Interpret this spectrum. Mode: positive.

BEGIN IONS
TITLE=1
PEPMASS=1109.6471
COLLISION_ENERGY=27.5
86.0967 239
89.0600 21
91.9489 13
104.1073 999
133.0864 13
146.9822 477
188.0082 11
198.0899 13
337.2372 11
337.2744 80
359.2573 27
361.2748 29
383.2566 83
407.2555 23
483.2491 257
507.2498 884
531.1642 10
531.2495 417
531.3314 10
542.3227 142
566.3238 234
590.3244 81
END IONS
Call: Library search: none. Formula: undetermined. By mass alone: 104.1073 C5H14NO+, 86.0967 C5H12N+. Possible markers: 104.1073 (choline), 86.0967 (leucine or isoleucine immonium). RT 2.5 min.

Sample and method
Mass spectrometer: Thermo Q Exactive Orbitrap
This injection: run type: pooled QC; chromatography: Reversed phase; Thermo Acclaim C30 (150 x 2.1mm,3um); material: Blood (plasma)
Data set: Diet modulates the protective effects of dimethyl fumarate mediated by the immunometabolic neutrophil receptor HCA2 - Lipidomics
